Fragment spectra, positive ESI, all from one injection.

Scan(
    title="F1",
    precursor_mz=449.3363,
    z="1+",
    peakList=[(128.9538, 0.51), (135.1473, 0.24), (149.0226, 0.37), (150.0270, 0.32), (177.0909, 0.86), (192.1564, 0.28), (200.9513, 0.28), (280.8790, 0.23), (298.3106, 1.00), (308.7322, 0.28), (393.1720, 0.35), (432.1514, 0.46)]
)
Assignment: Best ion formula, uncertain: C26H45N2O4+. RT = 13.8 min

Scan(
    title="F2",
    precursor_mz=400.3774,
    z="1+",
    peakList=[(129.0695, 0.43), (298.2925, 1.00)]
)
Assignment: The ion is C24H50NO3+. Much of the strong signal is not assigned to this ion. RT = 13.8 min

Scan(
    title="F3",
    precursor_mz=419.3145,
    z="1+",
    peakList=[(149.0232, 1.00, "C8H5O3+")]
)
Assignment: [M+H]+ of C26H42O4; a weak lead is Octyl decyl phthalate, CCCCCCCCCCOC(=O)c1ccccc1C(=O)OCCCCCCCC or something close to it. Class: Benzene and substituted derivatives. (p = 0.51). RT = 13.8 min.
Possible structures for C26H42O4 [M+H]+ (probability): 30% Diisononyl phthalate, CC(C)CCCCCCOC(=O)c1ccccc1C(=O)OCCCCCCC(C)C; 7% CCCCC(C)COC(=O)c1ccccc1C(=O)OCCC(C)CC(C)CCCC; 5% Dinonyl phthalate, CCCCCCCCCOC(=O)c1ccccc1C(=O)OCCCCCCCCC; 4% 2-O-butan-2-yl 1-O-tetradecyl benzene-1,2-dicarboxylate, CCCCCCCCCCCCCCOC(=O)c1ccccc1C(=O)OC(C)CC; 4% Octyl decyl phthalate, CCCCCCCCCCOC(=O)c1ccccc1C(=O)OCCCCCCCC; 50% none of these

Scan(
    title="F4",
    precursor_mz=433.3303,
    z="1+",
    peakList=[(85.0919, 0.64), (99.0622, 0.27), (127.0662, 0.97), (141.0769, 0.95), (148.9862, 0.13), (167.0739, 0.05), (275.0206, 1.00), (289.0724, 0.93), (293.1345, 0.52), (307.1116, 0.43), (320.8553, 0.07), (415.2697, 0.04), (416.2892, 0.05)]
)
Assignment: Best ion formula, uncertain: C27H45O4+. A better scan would help confirm this. Much of the strong signal is not assigned to this ion. RT = 14.0 min

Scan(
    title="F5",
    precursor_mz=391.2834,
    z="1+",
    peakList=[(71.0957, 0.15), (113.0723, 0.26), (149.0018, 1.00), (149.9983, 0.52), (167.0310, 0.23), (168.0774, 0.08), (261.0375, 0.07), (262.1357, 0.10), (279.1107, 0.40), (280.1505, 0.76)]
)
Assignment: Best ion formula, uncertain: C24H39O4+. A better scan would help confirm this. Much of the strong signal is not assigned to this ion. RT = 14.0 min

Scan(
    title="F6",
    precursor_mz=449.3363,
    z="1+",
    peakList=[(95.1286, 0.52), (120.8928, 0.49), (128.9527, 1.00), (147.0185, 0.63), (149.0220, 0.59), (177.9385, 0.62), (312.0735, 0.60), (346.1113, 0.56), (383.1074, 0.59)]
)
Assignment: Best ion formula, uncertain: C26H45N2O4+. A better scan would help confirm this. RT = 14.0 min

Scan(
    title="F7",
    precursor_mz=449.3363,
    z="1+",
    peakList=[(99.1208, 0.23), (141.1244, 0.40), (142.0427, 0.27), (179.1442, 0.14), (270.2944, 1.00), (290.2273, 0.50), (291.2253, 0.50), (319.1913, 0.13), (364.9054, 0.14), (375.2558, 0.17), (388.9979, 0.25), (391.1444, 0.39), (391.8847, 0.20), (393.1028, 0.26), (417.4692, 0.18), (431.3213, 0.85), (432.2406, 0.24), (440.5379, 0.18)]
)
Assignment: Best ion formula, uncertain: C26H45N2O4+. RT = 14.0 min

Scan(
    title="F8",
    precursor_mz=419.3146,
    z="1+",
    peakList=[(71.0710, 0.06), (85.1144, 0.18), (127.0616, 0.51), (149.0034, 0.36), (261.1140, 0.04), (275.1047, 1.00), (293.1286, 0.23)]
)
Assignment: Best ion formula, uncertain: C26H43O4+. A better scan would help confirm this. Much of the strong signal is not assigned to this ion. RT = 14.0 min

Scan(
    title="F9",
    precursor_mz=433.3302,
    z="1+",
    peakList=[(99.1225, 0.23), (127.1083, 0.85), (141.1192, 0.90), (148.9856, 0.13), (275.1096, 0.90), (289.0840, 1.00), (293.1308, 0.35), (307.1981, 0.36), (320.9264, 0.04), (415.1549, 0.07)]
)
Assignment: Best ion formula, uncertain: C27H45O4+. A better scan would help confirm this. Much of the strong signal is not assigned to this ion. RT = 14.1 min

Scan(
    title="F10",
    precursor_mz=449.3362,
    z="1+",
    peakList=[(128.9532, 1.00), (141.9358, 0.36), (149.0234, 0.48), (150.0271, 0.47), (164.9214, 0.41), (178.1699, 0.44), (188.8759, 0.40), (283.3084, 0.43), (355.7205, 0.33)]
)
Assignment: Best ion formula, uncertain: C26H45N2O4+. A better scan would help confirm this. RT = 14.1 min

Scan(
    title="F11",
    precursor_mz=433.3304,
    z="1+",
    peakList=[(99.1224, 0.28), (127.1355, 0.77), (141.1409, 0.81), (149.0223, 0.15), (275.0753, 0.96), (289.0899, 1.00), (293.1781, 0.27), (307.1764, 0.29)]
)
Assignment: Best ion formula, uncertain: C27H45O4+. A better scan would help confirm this. Much of the strong signal is not assigned to this ion. RT = 14.3 min

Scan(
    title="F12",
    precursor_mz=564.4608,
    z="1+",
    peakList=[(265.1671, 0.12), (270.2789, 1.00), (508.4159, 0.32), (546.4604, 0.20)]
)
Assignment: Formula candidates: C34H62NO5+ 0.70. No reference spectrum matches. RT = 14.4 min

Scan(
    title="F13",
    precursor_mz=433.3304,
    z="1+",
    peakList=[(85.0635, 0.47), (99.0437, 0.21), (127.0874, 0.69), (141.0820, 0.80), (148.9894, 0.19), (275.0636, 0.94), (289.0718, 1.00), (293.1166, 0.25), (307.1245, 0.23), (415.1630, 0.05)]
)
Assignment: Best ion formula, uncertain: C27H45O4+. A better scan would help confirm this. Much of the strong signal is not assigned to this ion. RT = 14.4 min

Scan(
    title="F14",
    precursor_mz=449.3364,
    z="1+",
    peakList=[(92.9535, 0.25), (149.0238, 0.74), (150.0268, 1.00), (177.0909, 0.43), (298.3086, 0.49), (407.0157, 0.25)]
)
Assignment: Best ion formula, uncertain: C26H45N2O4+. A better scan would help confirm this. RT = 14.4 min

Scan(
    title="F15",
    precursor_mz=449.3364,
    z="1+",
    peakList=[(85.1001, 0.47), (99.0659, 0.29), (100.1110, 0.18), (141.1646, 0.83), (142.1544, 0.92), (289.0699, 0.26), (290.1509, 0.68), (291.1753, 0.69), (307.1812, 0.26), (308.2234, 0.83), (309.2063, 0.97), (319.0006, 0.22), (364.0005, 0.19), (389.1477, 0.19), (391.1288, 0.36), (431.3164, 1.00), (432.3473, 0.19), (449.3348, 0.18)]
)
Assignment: Best ion formula, uncertain: C26H45N2O4+. A better scan would help confirm this. Much of the strong signal is not assigned to this ion. RT = 14.5 min

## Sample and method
Organism or sample type: Homo sapiens
Study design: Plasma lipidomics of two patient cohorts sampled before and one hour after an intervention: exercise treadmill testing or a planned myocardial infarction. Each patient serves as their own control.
Extract: modified Folch chloroform/methanol
Material: plasma
Method: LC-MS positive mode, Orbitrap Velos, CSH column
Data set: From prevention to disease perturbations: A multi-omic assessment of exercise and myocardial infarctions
